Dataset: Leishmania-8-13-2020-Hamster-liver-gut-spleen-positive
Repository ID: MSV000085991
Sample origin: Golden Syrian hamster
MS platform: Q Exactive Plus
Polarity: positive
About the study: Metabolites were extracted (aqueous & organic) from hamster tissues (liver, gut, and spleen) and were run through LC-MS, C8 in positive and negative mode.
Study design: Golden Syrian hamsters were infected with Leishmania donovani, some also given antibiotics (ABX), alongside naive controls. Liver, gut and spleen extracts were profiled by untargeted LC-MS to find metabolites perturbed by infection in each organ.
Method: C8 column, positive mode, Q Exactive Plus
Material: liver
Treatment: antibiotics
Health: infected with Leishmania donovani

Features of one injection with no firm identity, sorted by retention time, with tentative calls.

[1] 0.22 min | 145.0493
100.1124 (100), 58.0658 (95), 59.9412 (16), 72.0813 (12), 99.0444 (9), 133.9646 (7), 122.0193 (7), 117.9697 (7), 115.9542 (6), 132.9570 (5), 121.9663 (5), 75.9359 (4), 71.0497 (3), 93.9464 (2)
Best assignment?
Best ion formula, uncertain: C6H9O4+. Much of the strong signal is not assigned to this ion.

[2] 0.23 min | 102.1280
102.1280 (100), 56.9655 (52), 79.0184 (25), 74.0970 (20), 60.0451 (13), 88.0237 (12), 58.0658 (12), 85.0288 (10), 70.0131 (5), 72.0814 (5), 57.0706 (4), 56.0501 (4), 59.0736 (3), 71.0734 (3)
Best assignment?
Ion formula C6H16N+; adduct and structure open. This scan alone may not settle the call.

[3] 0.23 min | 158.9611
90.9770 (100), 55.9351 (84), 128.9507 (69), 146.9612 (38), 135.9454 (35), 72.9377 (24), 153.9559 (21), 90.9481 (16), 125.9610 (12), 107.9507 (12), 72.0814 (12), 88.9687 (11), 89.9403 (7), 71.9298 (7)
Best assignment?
Likely inorganic or metal-containing ion.

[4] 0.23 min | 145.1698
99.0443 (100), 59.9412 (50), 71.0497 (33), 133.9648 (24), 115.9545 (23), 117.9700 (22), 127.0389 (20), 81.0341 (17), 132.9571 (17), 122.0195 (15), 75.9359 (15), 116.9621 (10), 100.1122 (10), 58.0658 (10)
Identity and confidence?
Best ion formula, uncertain: C8H21N2+. This spectrum alone may not be enough to confirm it. Much of the strong signal is not assigned to this ion.

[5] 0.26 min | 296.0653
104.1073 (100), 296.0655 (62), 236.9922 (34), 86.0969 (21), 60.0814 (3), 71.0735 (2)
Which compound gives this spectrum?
[M+K]+ of C8H20NO6P, probably Glycero-3-phosphocholine, C[N+](C)(C)CCOP(=O)([O-])OCC(O)CO. Likely class: Glycerophospholipids.
Possible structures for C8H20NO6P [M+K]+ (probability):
  0.87 Glycero-3-phosphocholine, C[N+](C)(C)CCOP(=O)([O-])OCC(O)CO
  0.13 not listed
Peaks:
  296.0655 precursor
  236.9922 C5H11KO6P+ from *CCOP(=O)([O-])OCC(O)CO
  104.1073 C5H14NO+ choline
  86.0969 C5H12N+

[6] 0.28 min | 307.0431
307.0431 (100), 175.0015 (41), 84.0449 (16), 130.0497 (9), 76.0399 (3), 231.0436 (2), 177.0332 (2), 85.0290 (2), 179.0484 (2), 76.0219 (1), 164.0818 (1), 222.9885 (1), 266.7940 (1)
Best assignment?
Tentative formulas, best first: C8H12N4O7P+, score 0.52. If right, neutral C8H11N4O7P, [M+H]+. Assuming C8H12N4O7P+: fragment formulas: 130.0497 C5H8NO3+, 85.0290 C4H5O2+, 84.0449 C4H6NO+, 76.0399 C2H6NO2+. Neutral losses: C5H8O4 to 175.0015.

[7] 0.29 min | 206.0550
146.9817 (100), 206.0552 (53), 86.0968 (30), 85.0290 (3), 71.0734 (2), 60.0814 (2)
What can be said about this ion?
[M+Na]+ of C5H14NO4P, probably Phosphocholine, C[N+](C)(C)CCOP(=O)([O-])O. Likely class: Organic phosphoric acids and derivatives.
Possible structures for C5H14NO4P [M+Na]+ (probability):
  0.90 Phosphocholine, C[N+](C)(C)CCOP(=O)([O-])O
  0.10 not listed
Peaks:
  206.0552 precursor
  146.9817 C2H5NaO4P+ (loss of C3H9N)
  86.0968 C5H12N+

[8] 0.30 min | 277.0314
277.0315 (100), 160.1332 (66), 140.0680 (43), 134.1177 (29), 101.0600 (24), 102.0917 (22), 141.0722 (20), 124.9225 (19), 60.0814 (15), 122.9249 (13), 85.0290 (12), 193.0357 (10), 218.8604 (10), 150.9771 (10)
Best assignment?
Likely inorganic or metal-containing ion. This scan alone may not settle the call.

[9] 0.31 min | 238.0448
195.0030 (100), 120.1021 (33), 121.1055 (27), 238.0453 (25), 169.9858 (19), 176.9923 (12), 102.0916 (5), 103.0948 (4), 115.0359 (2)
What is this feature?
[M+Na]+ of C5H14NO6P; a weak lead is glycerol-3-phosphoethanolamine, NCCOP(=O)(O)OCC(O)CO or something close to it.
Possible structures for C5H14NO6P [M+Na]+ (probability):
  0.47 glycerol-3-phosphoethanolamine, NCCOP(=O)(O)OCC(O)CO
  0.53 not listed
Peaks:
  238.0453 precursor
  195.0030 C3H9NaO6P+ (loss of C2H5N)
  176.9923 C3H7NaO5P+ (loss of C2H7NO)
  120.1021 C5H14NO2+
  102.0916 C5H12NO+

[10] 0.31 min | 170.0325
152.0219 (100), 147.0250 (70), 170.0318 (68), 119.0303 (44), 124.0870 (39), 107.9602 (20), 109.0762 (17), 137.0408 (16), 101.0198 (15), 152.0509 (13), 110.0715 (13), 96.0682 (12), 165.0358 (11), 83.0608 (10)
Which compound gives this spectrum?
Best ion formula, uncertain: C4H9KN3O2+. Another ion of the same compound would help confirm this.

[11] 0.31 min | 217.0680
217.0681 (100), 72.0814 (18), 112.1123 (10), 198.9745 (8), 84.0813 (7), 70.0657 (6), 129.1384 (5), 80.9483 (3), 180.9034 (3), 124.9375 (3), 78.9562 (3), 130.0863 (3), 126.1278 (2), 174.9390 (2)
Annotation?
Unassigned.

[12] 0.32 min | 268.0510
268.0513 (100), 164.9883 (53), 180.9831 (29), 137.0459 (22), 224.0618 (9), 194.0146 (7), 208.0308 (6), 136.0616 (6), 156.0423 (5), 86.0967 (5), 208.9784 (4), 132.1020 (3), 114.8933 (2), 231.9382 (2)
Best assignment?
[M+K]+ of C9H15N3O2S, probably Ergothioneine, C[N+](C)(C)C(Cc1cnc([S-])[nH]1)C(=O)O. Likely class: Carboxylic acids and derivatives. Another ion of the same compound would help confirm this.
Peaks:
  268.0513 precursor
  224.0618 C8H15KN3S+ (loss of CO2)
  208.9784 C6H6KN2O2S+ from *C(Cc1cnc([S-])[nH]1)C(=O)O
  208.0308 C7H11KN3S+ (loss of C2H4O2)
  194.0146 C6H9KN3S+ (loss of C3H6O2)
  180.9831 C5H6KN2OS+ (loss of C4H9NO)
  164.9883 C5H6KN2S+
  156.0423 C5H11KNO2+ from *C(C(=O)O)[N+](C)(C)C
  132.1020 C6H14NO2+
  86.0967 C5H12N+

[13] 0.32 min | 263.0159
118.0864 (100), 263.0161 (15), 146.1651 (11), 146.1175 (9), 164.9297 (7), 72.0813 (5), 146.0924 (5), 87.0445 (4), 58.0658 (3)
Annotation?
Likely inorganic or metal-containing ion. This scan alone may not settle the call.

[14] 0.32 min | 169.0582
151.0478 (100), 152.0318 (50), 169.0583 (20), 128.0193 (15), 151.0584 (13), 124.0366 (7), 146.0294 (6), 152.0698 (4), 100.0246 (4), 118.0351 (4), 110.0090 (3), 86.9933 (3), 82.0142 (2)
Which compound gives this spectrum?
[M+Na]+ of C5H10N2O3; best candidate, uncertain: Glutamine, NC(=O)CCC(N)C(=O)O. Likely class: Carboxylic acids and derivatives.
Possible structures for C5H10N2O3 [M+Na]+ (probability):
  0.60 Glutamine, NC(=O)CCC(N)C(=O)O
  0.40 not listed
Peaks:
  169.0583 precursor
  152.0318 C5H7NNaO3+ (loss of NH3)
  151.0478 C5H8N2NaO2+ (loss of H2O)
  124.0366 C4H7NNaO2+ (loss of CH3NO)

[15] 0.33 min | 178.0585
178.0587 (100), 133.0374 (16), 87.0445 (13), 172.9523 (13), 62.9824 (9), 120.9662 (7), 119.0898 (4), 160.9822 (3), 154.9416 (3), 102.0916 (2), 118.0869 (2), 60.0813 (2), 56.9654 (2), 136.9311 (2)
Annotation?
[M+Na]+ of C6H9N3O2; best candidate, uncertain: histidine, NC(Cc1c[nH]cn1)C(=O)O.
